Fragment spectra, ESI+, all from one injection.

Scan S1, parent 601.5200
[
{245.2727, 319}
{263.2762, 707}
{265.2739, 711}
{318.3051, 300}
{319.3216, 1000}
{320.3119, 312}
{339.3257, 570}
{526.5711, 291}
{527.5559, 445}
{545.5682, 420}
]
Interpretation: Tentative composition C39H69O4+. This scan alone may not settle the call. Some main peaks are unassigned, so the spectrum may be mixed. Retention 1642 s.

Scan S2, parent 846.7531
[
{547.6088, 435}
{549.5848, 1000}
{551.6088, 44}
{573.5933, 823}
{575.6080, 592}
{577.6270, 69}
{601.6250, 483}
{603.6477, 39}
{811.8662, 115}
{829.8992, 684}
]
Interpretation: Composition C53H100NO6+; not identified further. This scan alone may not settle the call. Retention 1639 s.

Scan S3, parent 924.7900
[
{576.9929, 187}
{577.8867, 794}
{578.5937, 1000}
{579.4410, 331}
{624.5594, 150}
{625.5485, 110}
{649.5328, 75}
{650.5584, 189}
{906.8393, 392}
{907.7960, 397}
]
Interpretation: Tentative composition C59H104NO6+. What was isolated is the M+2 isotope of that ion. Retention 1643 s.

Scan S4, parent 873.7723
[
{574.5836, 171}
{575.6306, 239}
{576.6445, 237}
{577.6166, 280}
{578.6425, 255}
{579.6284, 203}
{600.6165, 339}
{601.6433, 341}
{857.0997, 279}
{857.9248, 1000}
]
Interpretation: Tentative composition C55H102NO6+. What was isolated is the M+1 isotope of that ion. Retention 1645 s.

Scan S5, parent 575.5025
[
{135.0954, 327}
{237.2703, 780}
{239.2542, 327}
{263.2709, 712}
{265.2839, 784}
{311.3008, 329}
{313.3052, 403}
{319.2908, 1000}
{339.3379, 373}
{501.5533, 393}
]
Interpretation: Composition C37H67O4+; not identified further. This scan alone may not settle the call. Some main peaks are unassigned, so the spectrum may be mixed. Retention 1634 s.

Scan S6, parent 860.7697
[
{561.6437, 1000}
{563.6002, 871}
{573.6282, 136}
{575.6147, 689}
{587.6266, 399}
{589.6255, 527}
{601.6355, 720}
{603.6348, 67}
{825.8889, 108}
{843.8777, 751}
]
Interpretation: Tentative composition C54H102NO6+. Retention 1647 s.

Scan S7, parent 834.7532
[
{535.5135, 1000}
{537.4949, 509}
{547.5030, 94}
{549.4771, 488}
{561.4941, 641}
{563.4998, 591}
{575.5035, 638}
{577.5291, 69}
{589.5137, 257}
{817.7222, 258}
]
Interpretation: Composition C52H100NO6+; not identified further. Retention 1645 s.

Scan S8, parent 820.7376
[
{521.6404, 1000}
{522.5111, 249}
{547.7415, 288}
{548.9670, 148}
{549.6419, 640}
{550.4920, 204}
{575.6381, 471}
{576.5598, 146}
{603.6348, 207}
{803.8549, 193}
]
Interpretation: Composition C51H98NO6+; not identified further. This scan alone may not settle the call. Retention 1628 s.

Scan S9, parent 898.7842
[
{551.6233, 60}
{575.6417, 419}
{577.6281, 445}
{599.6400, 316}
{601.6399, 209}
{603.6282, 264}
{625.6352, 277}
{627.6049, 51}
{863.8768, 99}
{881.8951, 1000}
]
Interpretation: Tentative composition C57H104NO6+. Retention 1653 s.

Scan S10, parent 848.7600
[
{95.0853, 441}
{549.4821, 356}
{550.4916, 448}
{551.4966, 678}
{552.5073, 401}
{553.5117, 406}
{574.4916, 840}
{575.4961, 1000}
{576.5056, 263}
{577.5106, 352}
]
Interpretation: Composition C53H100NO6+; not identified further. What was isolated is the M+2 isotope of that ion. Retention 1643 s.

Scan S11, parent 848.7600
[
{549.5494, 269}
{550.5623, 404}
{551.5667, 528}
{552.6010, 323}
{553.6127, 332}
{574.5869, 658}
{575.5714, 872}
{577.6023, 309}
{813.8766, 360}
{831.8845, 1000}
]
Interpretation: Tentative composition C53H100NO6+. What was isolated is the M+2 isotope of that ion. Retention 1643 s.

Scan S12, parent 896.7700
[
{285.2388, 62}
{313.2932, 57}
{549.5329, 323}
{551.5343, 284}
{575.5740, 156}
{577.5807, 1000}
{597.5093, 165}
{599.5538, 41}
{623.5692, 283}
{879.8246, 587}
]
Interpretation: Tentative composition C57H102NO6+. Retention 1641 s.

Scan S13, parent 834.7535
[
{535.5278, 406}
{537.5267, 1000} [C35H69O3+]
{547.5153, 98}
{549.5450, 236}
{561.5117, 762}
{563.5476, 255}
{575.5649, 544}
{577.5633, 856}
{589.5638, 129}
{817.8060, 150}
]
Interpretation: Composition C52H100NO6+; not identified further. Likely class: Glycerolipids. This scan alone may not settle the call. Retention 1655 s.

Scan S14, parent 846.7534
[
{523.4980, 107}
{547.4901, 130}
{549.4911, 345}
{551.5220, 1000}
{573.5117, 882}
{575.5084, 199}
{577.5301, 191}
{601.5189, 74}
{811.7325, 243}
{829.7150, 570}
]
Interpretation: Tentative composition C53H100NO6+. Retention 1649 s.

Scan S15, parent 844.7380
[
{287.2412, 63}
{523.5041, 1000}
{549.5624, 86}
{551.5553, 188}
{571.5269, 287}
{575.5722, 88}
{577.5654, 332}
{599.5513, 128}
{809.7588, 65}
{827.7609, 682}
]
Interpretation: Tentative composition C53H98NO6+. Retention 1627 s.

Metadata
Organism: Homo sapiens
MS platform: LTQ Velos ETD
Clinical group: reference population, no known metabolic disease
Method: LC-MS/MS lipidomics positive mode
Material: blood plasma
Dataset: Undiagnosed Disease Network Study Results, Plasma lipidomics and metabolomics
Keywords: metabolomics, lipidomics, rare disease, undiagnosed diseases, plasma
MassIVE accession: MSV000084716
